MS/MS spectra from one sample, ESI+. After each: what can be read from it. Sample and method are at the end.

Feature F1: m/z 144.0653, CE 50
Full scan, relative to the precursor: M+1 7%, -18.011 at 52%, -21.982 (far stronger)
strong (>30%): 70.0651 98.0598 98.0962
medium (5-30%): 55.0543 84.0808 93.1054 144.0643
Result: C6H10NO3+; most likely C6H9NO3 as [M+H]+. No structure assigned. Estimated probability 0.76. Eluted at 492 s.
Peak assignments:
55.0543 C4H7+ (loss of C2H3NO3)
70.0651 C4H8N+ (loss of C2H2O3)
98.0598 C5H8NO+ (loss of CH2O2)
144.0643 precursor

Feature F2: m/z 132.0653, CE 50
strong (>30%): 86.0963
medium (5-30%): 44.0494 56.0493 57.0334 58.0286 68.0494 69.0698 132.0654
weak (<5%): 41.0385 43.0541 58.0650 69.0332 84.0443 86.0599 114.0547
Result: The ion is C5H10NO3+. Some main peaks are unassigned, so the spectrum may be mixed. The spectrum may be mixed. Eluted at 493 s.

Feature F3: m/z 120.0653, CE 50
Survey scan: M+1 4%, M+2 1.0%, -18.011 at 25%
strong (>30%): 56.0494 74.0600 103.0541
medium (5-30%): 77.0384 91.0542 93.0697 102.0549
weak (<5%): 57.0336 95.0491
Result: The ion is C4H10NO3+. Eluted at 492 s.

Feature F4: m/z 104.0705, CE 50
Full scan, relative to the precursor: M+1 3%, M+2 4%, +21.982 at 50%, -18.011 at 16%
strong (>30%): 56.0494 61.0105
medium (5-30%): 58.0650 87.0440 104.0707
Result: C4H10NO2+; most likely C4H9NO2 as [M+H]+. No structure assigned. Estimated probability 0.86. Eluted at 494 s.
Chance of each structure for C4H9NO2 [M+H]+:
(3-aminooxetan-3-yl)methanol, NC1(CO)COC1 11%
something else 89%
Peak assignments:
56.0494 C3H6N+ (loss of CH4O2)
58.0650 C3H8N+ (loss of CH2O2)
87.0440 C4H7O2+ (loss of NH3)
104.0707 precursor

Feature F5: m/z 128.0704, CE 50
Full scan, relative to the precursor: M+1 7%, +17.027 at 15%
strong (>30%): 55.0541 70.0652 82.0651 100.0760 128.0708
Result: C6H10NO2+; most likely C6H9NO2 as [M+H]+. No structure assigned. Estimated probability 0.82. Eluted at 493 s.
Peak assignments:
55.0541 C4H7+ (loss of C2H3NO2)
70.0652 C4H8N+ (loss of C2H2O2)
82.0651 C5H8N+ (loss of CH2O2)
100.0760 C5H10NO+ (loss of CO)
128.0708 precursor

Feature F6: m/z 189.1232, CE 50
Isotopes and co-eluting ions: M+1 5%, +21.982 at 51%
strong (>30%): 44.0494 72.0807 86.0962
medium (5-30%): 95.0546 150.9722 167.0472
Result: C8H17N2O3+; most likely C8H16N2O3 as [M+H]+. No structure assigned. Likely class: Carboxylic acids and derivatives. Estimated probability 0.71. Eluted at 497 s.
Peak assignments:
44.0494 C2H6N+
72.0807 C4H10N+
86.0962 C5H12N+

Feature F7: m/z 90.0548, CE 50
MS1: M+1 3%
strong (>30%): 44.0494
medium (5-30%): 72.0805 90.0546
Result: [M+H]+ of C3H7NO2; best candidate, uncertain: Alanine, CC(N)C(=O)O. Likely class: Carboxylic acids and derivatives. Estimated probability 0.51. Eluted at 493 s.
Chance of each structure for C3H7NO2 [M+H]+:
Alanine, CC(N)C(=O)O 51%
Sarcosine, CNCC(=O)O 13%
something else 36%
Peak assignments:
44.0494 C2H6N+ (loss of CH2O2)
90.0546 precursor

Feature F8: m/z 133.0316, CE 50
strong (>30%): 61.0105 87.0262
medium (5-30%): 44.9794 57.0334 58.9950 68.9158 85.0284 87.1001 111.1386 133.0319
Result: C5H9O2S+; most likely C5H8O2S as [M+H]+. No structure assigned. Estimated probability 0.72. The spectrum may be mixed. Eluted at 491 s.
Chance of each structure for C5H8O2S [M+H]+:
3-methylsulfanyloxolan-2-one, CSC1CCOC1=O 19%
something else 81%
Peak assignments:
44.9794 CHS+ (loss of C4H8O2)
57.0334 C3H5O+ (loss of C2H4OS)
58.9950 C2H3S+ (loss of C3H6O2)
61.0105 C2H5S+ (loss of C3H4O2)
85.0284 C4H5O2+ (loss of CH4S)
87.0262 C4H7S+ (loss of CH2O2)
133.0319 precursor

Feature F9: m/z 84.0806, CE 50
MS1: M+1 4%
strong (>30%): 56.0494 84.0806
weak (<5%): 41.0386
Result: C5H10N+; most likely C5H9N as [M+H]+. No structure assigned. Estimated probability 0.88. Eluted at 492 s.
Chance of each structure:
Pentanenitrile, CCCCC#N as [M+H]+ 9%
Prolinol, OCC1CCCN1 as [M+H-H2O]+ 3%
something else 88%
Peak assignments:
41.0386 C3H5+ (loss of C2H5N)
56.0494 C3H6N+ (loss of C2H4)
84.0806 precursor

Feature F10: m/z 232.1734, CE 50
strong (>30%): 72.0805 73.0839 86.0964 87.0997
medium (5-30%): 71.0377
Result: [M+H]+ of C11H22N2O3; a weak lead is ValylIsoleucine, CCC(C)C(NC(=O)C(N)C(C)C)C(=O)O or something close to it. Likely class: Carboxylic acids and derivatives. The selected precursor is its M+1 isotope peak. Estimated probability 0.51. Eluted at 496 s.

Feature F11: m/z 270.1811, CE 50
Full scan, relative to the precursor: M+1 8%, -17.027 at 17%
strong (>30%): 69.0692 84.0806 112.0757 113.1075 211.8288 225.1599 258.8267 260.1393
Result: The ion is C13H24N3O3+. This scan alone may not settle the call. Estimated probability 0.92. Eluted at 492 s.
Peak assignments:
69.0692 C5H9+
84.0806 C5H10N+
112.0757 C6H10NO+
113.1075 C6H13N2+
225.1599 C12H21N2O2+ (loss of CH3NO)

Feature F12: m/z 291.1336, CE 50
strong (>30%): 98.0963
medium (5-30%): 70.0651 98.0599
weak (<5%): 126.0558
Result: C15H19N2O4+; most likely C15H18N2O4 as [M+H]+. No structure assigned. Estimated probability 0.88. The spectrum may be mixed. Eluted at 491 s.
Peak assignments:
70.0651 C4H8N+
98.0599 C5H8NO+
98.0963 C6H12N+
126.0558 C6H8NO2+

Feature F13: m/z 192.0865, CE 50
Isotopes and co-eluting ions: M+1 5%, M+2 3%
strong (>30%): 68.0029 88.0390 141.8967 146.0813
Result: C7H14NO5+; most likely C7H13NO5 as [M+H]+. No structure assigned. Estimated probability 0.78. Eluted at 493 s.
Peak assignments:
88.0390 C3H6NO2+
146.0813 C6H12NO3+ (loss of CH2O2)

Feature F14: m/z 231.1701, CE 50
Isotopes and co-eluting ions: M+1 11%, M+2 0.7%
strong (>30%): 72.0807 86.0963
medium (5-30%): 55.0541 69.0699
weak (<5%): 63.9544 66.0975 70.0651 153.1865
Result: [M+H]+ of C11H22N2O3; a weak lead is ValylIsoleucine, CCC(C)C(NC(=O)C(N)C(C)C)C(=O)O or something close to it. Likely class: Carboxylic acids and derivatives. Estimated probability 0.55. Eluted at 491 s.
Peak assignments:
55.0541 C4H7+
69.0699 C5H9+
72.0807 C4H10N+
86.0963 C5H12N+

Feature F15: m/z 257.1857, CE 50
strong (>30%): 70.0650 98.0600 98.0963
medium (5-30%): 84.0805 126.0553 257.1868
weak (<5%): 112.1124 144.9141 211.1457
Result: Tentative composition C13H25N2O3+. Estimated probability 0.83. The spectrum may be mixed. Eluted at 490 s.
Peak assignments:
70.0650 C4H8N+
84.0805 C5H10N+
98.0600 C5H8NO+
98.0963 C6H12N+
126.0553 C6H8NO2+
257.1868 precursor

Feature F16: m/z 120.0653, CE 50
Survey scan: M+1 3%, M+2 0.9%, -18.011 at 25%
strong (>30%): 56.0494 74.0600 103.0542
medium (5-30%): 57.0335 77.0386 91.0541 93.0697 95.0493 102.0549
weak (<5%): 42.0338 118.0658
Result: The ion is C4H10NO3+. Eluted at 496 s.

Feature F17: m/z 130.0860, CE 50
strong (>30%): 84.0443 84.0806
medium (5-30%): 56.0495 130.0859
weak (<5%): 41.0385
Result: [M+H]+ of C6H11NO2; best candidate, uncertain: Pipecolic acid, O=C(O)C1CCCCN1. Estimated probability 0.70. The spectrum may be mixed. Eluted at 490 s.
Chance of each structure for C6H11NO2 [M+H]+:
Pipecolic acid, O=C(O)C1CCCCN1 70%
something else 30%
Peak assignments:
56.0495 C3H6N+ (loss of C3H6O2)
84.0443 C4H6NO+ (loss of C2H6O)
84.0806 C5H10N+ (loss of CH2O2)
130.0859 precursor

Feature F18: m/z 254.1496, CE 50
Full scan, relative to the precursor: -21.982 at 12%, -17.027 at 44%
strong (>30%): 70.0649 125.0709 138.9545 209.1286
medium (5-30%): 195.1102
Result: Tentative composition C12H20N3O3+. Estimated probability 0.64. Eluted at 493 s.
Peak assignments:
70.0649 C4H8N+
125.0709 C6H9N2O+
209.1286 C11H17N2O2+ (loss of CH3NO)

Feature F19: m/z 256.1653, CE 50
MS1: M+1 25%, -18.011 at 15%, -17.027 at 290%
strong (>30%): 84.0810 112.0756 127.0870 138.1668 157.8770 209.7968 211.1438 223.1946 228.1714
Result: Tentative composition C12H22N3O3+. Estimated probability 0.68. Eluted at 493 s.
Peak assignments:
84.0810 C5H10N+
112.0756 C6H10NO+
127.0870 C6H11N2O+
211.1438 C11H19N2O2+ (loss of CH3NO)
228.1714 C11H22N3O2+ (loss of CO)

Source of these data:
Mass spectrometer: Thermo Orbitrap Exploris 240
Run type: blank
Run details: material: Bacterial cells
Study: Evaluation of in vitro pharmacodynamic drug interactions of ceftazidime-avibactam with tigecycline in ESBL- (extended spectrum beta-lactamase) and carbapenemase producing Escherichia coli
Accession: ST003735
